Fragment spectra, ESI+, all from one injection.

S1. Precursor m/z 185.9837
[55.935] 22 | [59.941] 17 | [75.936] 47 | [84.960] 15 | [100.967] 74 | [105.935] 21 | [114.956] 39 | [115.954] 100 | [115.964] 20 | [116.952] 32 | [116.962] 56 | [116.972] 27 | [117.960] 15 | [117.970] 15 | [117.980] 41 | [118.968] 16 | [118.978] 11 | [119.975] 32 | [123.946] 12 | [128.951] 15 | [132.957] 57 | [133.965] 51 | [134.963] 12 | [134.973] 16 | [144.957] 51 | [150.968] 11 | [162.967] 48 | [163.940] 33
Likely inorganic or metal-containing ion. It comes off at 34 s.

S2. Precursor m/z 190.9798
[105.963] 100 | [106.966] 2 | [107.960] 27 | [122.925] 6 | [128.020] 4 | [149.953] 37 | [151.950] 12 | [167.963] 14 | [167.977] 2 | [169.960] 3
Likely inorganic or metal-containing ion. It comes off at 34 s.

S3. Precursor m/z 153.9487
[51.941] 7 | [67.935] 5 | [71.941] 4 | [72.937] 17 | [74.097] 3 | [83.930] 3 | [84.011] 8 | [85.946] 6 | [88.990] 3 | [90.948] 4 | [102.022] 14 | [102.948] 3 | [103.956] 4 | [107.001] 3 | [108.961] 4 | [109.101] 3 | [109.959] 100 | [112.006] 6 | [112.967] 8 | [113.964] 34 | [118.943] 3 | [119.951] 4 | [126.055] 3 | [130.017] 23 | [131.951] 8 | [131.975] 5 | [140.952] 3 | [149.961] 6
Likely inorganic or metal-containing ion. It comes off at 34 s.

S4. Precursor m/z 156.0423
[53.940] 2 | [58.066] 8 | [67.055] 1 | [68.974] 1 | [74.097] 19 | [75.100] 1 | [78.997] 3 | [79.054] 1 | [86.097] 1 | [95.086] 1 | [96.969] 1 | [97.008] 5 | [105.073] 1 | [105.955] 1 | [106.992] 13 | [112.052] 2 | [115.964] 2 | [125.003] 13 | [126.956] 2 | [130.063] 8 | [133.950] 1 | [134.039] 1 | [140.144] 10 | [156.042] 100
Precursor loses CO2 to 112.052, H3PO4 to 58.066. By mass alone: 58.066 C3H8N+. It comes off at 35 s.

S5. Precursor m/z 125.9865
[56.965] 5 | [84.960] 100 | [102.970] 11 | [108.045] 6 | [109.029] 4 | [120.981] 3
Probably not a sample metabolite as such: calcium adduct ion, CaC3H4NO2+. It comes off at 36 s.

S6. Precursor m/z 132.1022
[60.045] 21 <C2H6NO+ loss of C4H8O> | [70.065] 5 <C4H8N+ loss of C2H6O2> | [72.081] 5 <C4H10N+ loss of C2H4O2> | [72.937] 6 | [74.931] 18 | [78.997] 1 | [85.076] 1 | [86.060] 2 | [86.097] 6 <C5H12N+ loss of CH2O2> | [88.004] 5 | [88.039] 56 <C3H6NO2+ loss of C3H8> | [88.076] 3 <C4H10NO+ loss of C2H4O> | [89.002] 3 | [90.903] 8 | [90.948] 3 | [92.900] 2 | [92.904] 2 | [97.010] 2 | [99.003] 2 | [106.992] 2 | [108.914] 1 | [113.964] 6 | [114.092] 17 <C6H12NO+ loss of H2O> | [115.095] 2 | [115.964] 2 | [122.019] 5 | [125.003] 3 | [132.102] 100 <C6H14NO2+ (precursor)>
Ion C6H14NO2+, likely [M+H]+ of C6H13NO2; structure open. It comes off at 38 s.

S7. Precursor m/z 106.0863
[60.045] 12 <C2H6NO+ loss of C2H6O> | [60.987] 3 | [69.963] 2 | [70.065] 78 <C4H8N+ loss of 2 H2O> | [71.069] 4 | [71.930] 2 | [78.997] 5 | [79.054] 3 | [80.050] 2 | [88.076] 100 <C4H10NO+ loss of H2O> | [89.079] 5 | [94.878] 2 | [97.008] 17 | [100.924] 2 | [101.958] 2 | [106.086] 84 <C4H12NO2+ (precursor)>
Tentatively Diethanolamine, OCCNCCO (C4H11NO2, [M+H]+). A better scan would help confirm this. It comes off at 40 s.
Ranked candidates for C4H11NO2 [M+H]+: Diethanolamine, OCCNCCO: 64%; something else: 36%

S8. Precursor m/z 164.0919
[56.050] 5 <C3H6N+> | [59.050] 6 <C3H7O+> | [69.034] 5 <C4H5O+ loss of C2H9NO3> | [74.060] 5 <C3H8NO+ loss of C3H6O3> | [87.044] 13 <C4H7O2+ loss of C2H7NO2> | [89.084] 3 | [98.960] 4 | [103.075] 4 <C5H11O2+ loss of CH3NO2> | [109.102] 4 | [118.086] 100 <C5H12NO2+ loss of CH2O2> | [119.090] 8 | [124.087] 5 | [131.071] 6 | [140.982] 9 | [141.979] 10 | [142.967] 4 | [143.181] 4 | [146.081] 9 <C6H12NO3+ loss of H2O> | [164.092] 39 <C6H14NO4+ (precursor)>
Tentatively Bicine, O=C(O)CN(CCO)CCO (C6H13NO4, [M+H]+). Likely class: Carboxylic acids and derivatives. It comes off at 40 s.
Ranked candidates for C6H13NO4 [M+H]+: Bicine, O=C(O)CN(CCO)CCO: 57%; 2-[[(2S)-1,1-dihydroxypropan-2-yl]amino]propanoic acid, CC(NC(C)C(O)O)C(=O)O: 27%; something else: 16%

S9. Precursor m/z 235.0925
[56.050] 29 <C3H6N+> | [58.066] 5 <C3H8N+> | [86.060] 3 | [87.044] 3 | [88.039] 3 | [102.055] 100 <C4H8NO2+> | [103.058] 4 | [114.055] 3 | [132.066] 31 <C5H10NO3+> | [136.932] 3 | [143.082] 5 <C6H11N2O2+ loss of C2H4O4> | [154.942] 2 | [160.060] 34 <C6H10NO4+ loss of C2H5NO2> | [161.064] 2 | [171.077] 2 | [172.953] 5 | [188.925] 2 | [189.087] 21 <C7H13N2O4+ loss of CH2O2> | [190.091] 3 | [193.931] 10 | [211.941] 6 | [213.941] 5 | [217.082] 19 <C8H13N2O5+ loss of H2O> | [235.093] 31 <C8H15N2O6+ (precursor)>
Tentatively Ethylenediaminetriacetic acid, O=C(O)CNCCN(CC(=O)O)CC(=O)O (C8H14N2O6, [M+H]+). Likely class: Carboxylic acids and derivatives. It comes off at 40 s.
Ranked candidates for C8H14N2O6 [M+H]+: Ethylenediaminetriacetic acid, O=C(O)CNCCN(CC(=O)O)CC(=O)O: 70%; something else: 30%

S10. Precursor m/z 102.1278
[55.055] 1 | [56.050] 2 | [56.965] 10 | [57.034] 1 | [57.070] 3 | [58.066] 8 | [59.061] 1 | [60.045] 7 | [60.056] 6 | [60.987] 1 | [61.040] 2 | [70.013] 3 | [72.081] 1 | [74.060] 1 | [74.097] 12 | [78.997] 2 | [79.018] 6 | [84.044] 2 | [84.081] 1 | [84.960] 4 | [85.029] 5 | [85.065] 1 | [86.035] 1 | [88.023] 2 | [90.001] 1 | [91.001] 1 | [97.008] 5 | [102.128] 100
Tentatively Triethylamine, CCN(CC)CC (C6H15N, [M+H]+). It comes off at 40 s.

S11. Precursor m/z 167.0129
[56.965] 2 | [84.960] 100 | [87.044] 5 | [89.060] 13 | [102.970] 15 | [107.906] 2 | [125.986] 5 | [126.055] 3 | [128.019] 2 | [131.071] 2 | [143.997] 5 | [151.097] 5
Likely inorganic or metal-containing ion. It comes off at 41 s.

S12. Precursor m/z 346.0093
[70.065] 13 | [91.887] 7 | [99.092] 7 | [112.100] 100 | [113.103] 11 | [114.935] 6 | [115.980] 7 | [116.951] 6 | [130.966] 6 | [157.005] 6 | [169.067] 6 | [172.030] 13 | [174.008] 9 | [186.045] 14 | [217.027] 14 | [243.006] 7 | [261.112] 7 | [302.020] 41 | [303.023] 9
Precursor loses CO2 to 302.020. By mass alone: 99.092 C5H11N2+, 70.065 C4H8N+. It comes off at 41 s.

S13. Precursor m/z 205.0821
[58.066] 8 <C3H8N+> | [69.034] 16 <C4H5O+> | [70.065] 11 <C4H8N+> | [72.045] 35 <C3H6NO+> | [72.081] 6 <C4H10N+> | [74.060] 10 <C3H8NO+> | [84.045] 12 <C4H6NO+> | [86.060] 9 <C4H8NO+> | [88.039] 18 <C3H6NO2+> | [90.055] 9 <C3H8NO2+> | [99.068] 18 | [100.076] 19 <C5H10NO+> | [102.055] 41 <C4H8NO2+> | [113.964] 6 | [114.091] 16 <C6H12NO+ loss of CHNO4> | [116.034] 12 <C4H6NO3+ loss of C3H7NO2> | [128.951] 20 | [130.050] 49 <C5H8NO3+ loss of C2H5NO2> | [130.087] 8 <C6H12NO2+ loss of CHNO3> | [135.946] 6 | [141.959] 9 | [145.074] 10 | [158.081] 100 | [159.077] 10 <C6H11N2O3+ loss of CH2O2> | [159.084] 15 | [160.133] 54 | [163.940] 13 | [176.973] 6
Ion C7H13N2O5+, likely [M+H]+ of C7H12N2O5; structure open. Likely class: Carboxylic acids and derivatives. It comes off at 42 s.
Ranked candidates for C7H12N2O5 [M+H]+: glycyl-glutamate, NCC(=O)NC(CCC(=O)O)C(=O)O: 9%; NC(CCC(=O)O)C(=O)NCC(=O)O: 6%; CN(CC(=O)O)CC(=O)NCC(=O)O (in silico): 5%; something else: 80%

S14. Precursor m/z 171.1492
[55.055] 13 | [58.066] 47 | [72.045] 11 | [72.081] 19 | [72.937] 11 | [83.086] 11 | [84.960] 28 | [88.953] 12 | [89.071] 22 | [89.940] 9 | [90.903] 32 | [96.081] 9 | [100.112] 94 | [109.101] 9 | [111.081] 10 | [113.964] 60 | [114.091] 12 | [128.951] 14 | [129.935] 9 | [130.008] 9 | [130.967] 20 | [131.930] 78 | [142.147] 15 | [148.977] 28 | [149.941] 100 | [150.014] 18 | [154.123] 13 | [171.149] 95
Ion C9H19N2O+, likely [M+H]+ of C9H18N2O; structure open. Much of the strong signal is not assigned to this ion. It comes off at 43 s.

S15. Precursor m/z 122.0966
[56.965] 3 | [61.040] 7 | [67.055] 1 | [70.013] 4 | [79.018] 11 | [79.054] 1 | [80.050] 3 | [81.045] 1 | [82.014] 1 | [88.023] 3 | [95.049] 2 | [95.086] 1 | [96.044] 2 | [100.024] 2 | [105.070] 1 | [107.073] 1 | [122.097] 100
Ion formula probably C8H12N+. A better scan would help confirm this. It comes off at 44 s.

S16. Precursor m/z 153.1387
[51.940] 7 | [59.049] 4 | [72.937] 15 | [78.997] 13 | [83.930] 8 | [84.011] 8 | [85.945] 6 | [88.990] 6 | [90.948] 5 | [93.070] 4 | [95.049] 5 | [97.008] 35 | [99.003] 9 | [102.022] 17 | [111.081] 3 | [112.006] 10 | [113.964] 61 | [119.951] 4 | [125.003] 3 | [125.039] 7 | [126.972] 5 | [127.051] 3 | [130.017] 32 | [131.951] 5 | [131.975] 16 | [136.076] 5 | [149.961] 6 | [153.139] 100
Ion formula probably C9H17N2+. This ion alone may not settle the call. Much of the strong signal is not assigned to this ion. It comes off at 44 s.

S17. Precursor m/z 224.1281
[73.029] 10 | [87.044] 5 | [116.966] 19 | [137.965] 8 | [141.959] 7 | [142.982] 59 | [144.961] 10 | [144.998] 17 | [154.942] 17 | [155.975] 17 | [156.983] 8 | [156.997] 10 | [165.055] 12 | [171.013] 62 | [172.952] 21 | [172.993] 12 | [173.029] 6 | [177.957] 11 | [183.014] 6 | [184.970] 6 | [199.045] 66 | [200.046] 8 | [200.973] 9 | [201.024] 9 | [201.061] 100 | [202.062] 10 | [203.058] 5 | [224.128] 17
Ion formula probably C12H18NO3+. A better scan would help confirm this. Much of the strong signal is not assigned to this ion. It comes off at 44 s.

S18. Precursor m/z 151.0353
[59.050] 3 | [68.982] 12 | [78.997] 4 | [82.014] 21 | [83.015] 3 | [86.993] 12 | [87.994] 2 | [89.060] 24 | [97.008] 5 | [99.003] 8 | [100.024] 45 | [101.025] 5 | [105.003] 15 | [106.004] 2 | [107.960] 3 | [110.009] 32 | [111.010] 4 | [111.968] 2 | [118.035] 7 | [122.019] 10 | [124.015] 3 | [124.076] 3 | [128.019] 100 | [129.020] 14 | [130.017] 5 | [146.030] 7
Probably not a sample metabolite as such: magnesium adduct ion, MgC5H7N2O2+. It comes off at 45 s.

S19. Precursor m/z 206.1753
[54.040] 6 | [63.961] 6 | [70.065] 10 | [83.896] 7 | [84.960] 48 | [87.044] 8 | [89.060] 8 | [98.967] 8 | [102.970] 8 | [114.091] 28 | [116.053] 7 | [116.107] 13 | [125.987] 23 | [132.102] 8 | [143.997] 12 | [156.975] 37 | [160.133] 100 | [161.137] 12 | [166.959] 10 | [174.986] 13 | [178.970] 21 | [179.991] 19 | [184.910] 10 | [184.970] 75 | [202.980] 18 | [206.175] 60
Ion formula probably C10H24NO3+. Much of the strong signal is not assigned to this ion. It comes off at 45 s.

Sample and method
Mass spectrometer: Q Exactive
Study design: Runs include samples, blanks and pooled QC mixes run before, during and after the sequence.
Dataset: Laboratory UC Berkeley Metabolomics
Tags: metabolomics, LC/MS
Repository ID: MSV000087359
